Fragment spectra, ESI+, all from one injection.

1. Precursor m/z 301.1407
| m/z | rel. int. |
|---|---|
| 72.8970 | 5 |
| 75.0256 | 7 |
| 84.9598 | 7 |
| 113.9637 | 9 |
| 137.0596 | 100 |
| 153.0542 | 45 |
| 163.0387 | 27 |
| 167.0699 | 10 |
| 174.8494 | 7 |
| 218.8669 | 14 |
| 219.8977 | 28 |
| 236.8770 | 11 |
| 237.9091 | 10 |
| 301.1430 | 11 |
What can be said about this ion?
Fragments with one fitting formula: 153.0542 C8H9O3+. Tentative formulas, best first: C11H26O7P+ 0.41. RT 14.9 min.

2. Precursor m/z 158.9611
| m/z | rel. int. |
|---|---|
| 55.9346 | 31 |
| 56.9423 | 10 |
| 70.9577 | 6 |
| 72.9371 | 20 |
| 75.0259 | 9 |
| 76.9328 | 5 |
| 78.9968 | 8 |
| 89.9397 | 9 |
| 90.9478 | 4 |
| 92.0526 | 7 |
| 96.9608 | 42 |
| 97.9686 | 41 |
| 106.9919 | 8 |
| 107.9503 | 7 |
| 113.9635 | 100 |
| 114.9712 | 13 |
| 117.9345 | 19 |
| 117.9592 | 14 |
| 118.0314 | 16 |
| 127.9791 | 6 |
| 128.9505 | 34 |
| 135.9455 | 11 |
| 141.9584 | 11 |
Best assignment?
Reads as inorganic or metal-containing ion. RT 14.9 min.

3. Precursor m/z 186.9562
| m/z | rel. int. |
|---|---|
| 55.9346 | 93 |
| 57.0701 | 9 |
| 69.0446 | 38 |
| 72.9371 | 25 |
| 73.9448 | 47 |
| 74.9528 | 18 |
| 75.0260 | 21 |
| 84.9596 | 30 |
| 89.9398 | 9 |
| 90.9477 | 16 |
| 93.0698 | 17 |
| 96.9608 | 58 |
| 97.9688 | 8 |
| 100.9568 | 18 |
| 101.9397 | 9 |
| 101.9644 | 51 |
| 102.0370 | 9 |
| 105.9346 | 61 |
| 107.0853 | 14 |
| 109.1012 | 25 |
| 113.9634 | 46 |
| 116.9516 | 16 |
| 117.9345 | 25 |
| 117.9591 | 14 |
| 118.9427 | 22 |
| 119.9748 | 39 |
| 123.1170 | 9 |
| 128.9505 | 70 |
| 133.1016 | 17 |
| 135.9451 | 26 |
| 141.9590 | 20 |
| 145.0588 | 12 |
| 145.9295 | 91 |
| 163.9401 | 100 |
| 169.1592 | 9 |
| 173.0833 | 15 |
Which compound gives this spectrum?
Reads as inorganic or metal-containing ion. RT 15.0 min.

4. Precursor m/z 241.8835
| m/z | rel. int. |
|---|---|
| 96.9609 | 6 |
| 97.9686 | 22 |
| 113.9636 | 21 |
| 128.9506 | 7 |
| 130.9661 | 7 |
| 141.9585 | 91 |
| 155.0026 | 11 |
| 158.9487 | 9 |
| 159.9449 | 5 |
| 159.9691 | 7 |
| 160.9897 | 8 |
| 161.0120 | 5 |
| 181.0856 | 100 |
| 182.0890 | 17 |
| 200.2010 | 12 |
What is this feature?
Reads as inorganic or metal-containing ion. A better scan would help confirm this. RT 14.8 min.

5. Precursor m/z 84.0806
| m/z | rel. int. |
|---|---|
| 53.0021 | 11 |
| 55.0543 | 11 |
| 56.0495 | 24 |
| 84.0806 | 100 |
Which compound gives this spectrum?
The ion is C5H10N+. A better scan would help confirm this. RT 14.8 min.
Possible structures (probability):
- 0.11 Isovaleramide, CC(C)CC(N)=O as [M+H-H2O]+
- 0.04 1,2,3,6-Tetrahydropyridine, C1=CCNCC1 as [M+H]+
- 0.03 N-Butylformamide, CCCCNC=O as [M+H-H2O]+
- 0.82 none of these
Fragment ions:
- m/z 84.0806 C5H10N+ precursor
- m/z 56.0495 C3H6N+ (C2H4 lost)
- m/z 55.0543 C4H7+ (CH3N lost)

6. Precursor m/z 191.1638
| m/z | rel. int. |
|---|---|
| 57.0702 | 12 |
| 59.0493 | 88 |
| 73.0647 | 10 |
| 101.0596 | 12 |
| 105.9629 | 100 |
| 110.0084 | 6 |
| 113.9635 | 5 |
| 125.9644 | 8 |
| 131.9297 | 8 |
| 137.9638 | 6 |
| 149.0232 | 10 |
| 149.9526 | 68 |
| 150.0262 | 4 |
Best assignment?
Likely formula C10H22O3 ([M+H]+, ion C10H23O3+). Much of the strong signal is not assigned to this ion. RT 14.8 min.

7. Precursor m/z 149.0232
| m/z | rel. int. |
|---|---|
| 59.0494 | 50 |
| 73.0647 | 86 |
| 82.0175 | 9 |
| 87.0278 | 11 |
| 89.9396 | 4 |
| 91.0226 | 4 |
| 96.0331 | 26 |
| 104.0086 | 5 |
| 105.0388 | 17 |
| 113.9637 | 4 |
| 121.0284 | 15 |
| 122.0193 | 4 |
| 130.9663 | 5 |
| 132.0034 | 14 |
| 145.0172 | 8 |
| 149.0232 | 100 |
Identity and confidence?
Ion formula probably C8H5O3+. May be an in-source fragment. Much of the strong signal is not assigned to this ion. RT 14.9 min.

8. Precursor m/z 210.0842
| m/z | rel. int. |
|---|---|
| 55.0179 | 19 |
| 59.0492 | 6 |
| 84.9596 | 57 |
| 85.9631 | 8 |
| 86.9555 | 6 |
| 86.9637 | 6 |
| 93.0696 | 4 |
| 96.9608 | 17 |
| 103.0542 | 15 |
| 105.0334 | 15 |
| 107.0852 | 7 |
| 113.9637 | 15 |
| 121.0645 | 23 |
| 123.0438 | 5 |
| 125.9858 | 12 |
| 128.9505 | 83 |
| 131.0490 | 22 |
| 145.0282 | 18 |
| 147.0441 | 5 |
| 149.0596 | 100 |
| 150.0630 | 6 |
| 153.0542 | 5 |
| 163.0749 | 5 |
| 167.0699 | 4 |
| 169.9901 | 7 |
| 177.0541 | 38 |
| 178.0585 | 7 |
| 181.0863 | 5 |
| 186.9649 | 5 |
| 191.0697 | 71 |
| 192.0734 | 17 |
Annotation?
Ion formula probably C11H13O4+. What was isolated is the M+1 isotope of that ion. RT 14.9 min.

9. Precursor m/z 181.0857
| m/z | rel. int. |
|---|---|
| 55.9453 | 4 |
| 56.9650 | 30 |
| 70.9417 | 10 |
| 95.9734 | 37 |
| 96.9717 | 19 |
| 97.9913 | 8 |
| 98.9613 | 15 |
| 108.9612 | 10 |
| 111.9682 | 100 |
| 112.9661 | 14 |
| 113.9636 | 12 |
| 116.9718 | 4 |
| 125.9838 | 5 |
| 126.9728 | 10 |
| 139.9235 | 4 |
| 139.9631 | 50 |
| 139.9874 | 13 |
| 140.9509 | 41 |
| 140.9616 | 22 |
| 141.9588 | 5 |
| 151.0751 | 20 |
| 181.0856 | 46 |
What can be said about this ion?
Ion formula probably C10H13O3+. Another ion of the same compound would help confirm this. Much of the strong signal is not assigned to this ion. RT 15.0 min.

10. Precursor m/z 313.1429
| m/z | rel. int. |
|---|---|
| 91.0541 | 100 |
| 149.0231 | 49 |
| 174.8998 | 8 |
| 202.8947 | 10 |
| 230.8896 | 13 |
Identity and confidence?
[M+H]+ of C19H20O4; a weak lead is Benzyl butyl phthalate, CCCCOC(=O)c1ccccc1C(=O)OCc1ccccc1 or something close to it. RT 14.9 min.
Possible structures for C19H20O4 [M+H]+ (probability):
- 0.54 Benzyl butyl phthalate, CCCCOC(=O)c1ccccc1C(=O)OCc1ccccc1
- 0.46 none of these
Fragment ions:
- m/z 149.0231 C8H5O3+
- m/z 91.0541 C7H7+

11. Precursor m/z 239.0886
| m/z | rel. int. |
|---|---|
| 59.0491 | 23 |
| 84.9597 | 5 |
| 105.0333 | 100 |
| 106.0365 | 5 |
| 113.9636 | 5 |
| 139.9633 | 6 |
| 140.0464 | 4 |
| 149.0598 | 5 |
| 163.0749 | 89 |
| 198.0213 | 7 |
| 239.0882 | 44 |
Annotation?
[M+Na]+ of C10H16O5; best candidate, uncertain: Lactone G (AA-DEG), O=C1CCCCC(=O)OCCOCCO1. Another ion of the same compound would help confirm this. RT 14.9 min.
Fragment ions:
- m/z 239.0882 C10H16NaO5+ precursor
- m/z 163.0749 C10H11O2+ (H5NaO3 lost)
- m/z 149.0598 C9H9O2+ (CH7NaO3 lost)
- m/z 105.0333 C7H5O+
- m/z 59.0491 C3H7O+

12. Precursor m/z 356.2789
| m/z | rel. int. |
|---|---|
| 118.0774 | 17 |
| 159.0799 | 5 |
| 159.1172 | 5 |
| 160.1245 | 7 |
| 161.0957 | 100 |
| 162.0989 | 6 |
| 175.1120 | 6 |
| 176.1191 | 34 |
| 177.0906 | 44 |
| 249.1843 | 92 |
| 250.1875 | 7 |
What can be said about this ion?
[M+NH4]+ of C20H34O4; best candidate, uncertain: 1,4-bis(2-tert-butylperoxypropan-2-yl)benzene, CC(C)(C)OOC(C)(C)c1ccc(C(C)(C)OOC(C)(C)C)cc1. RT 14.9 min.
Possible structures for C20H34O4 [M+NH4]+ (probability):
- 0.57 1,4-bis(2-tert-butylperoxypropan-2-yl)benzene, CC(C)(C)OOC(C)(C)c1ccc(C(C)(C)OOC(C)(C)C)cc1
- 0.43 none of these
Fragment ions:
- m/z 177.0906 C11H13O2+
- m/z 176.1191 C12H16O+•
- m/z 175.1120 C12H15O+
- m/z 161.0957 C11H13O+
- m/z 159.1172 C12H15+
- m/z 159.0799 C11H11O+
- m/z 118.0774 C9H10+•

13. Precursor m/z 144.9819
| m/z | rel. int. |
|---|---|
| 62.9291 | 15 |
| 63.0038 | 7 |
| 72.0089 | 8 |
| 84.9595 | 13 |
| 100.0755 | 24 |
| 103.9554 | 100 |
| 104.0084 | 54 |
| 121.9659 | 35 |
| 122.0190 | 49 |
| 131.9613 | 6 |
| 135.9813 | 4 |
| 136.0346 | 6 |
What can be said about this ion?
Probably not a sample metabolite as such: iron adduct ion, FeC3H7NO2+. A better scan would help confirm this. RT 14.8 min.

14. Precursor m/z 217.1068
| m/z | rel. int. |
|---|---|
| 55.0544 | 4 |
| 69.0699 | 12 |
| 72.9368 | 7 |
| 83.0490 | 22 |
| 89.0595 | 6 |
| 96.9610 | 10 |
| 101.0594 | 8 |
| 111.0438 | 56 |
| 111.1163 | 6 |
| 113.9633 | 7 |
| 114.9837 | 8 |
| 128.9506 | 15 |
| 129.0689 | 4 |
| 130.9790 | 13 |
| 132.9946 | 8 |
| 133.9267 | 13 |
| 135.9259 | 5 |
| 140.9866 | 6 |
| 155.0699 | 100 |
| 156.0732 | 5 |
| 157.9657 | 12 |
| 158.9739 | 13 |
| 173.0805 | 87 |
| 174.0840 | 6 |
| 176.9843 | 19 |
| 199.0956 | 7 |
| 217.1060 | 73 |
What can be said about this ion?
[M+H]+ of C10H16O5; best candidate, uncertain: Lactone G (AA-DEG), O=C1CCCCC(=O)OCCOCCO1. A better scan would help confirm this. RT 14.8 min.
Possible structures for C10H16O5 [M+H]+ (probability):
- 0.58 Lactone G (AA-DEG), O=C1CCCCC(=O)OCCOCCO1
- 0.42 none of these
Fragment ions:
- m/z 217.1060 C10H17O5+ precursor
- m/z 199.0956 C10H15O4+ (H2O lost)
- m/z 173.0805 C8H13O4+ (C2H4O lost)
- m/z 155.0699 C8H11O3+ (C2H6O2 lost)
- m/z 111.1163 C8H15+
- m/z 111.0438 C6H7O2+
- m/z 101.0594 C5H9O2+
- m/z 89.0595 C4H9O2+
- m/z 83.0490 C5H7O+
- m/z 69.0699 C5H9+
- m/z 55.0544 C4H7+

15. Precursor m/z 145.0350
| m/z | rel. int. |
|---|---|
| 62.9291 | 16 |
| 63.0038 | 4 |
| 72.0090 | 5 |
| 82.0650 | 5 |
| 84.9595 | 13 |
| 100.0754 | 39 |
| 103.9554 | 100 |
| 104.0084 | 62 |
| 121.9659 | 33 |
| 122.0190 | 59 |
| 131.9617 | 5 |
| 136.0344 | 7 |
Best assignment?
Unknown. RT 14.9 min.

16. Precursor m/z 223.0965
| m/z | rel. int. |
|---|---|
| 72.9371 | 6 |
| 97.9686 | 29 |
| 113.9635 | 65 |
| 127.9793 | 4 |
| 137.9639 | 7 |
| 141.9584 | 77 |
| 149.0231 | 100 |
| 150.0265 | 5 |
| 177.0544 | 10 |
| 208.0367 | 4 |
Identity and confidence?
[M+H]+ of C12H14O4; probably Diethyl phthalate, CCOC(=O)c1ccccc1C(=O)OCC or a near isomer. Much of the strong signal is not assigned to this ion. RT 15.0 min.

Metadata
The study covers: Aspergillaceae sp., Meruliaceae sp.
Acquired on: Q Exactive Plus
Material: unwetted wood shavings
Extract: 50/50 methanol/water
Data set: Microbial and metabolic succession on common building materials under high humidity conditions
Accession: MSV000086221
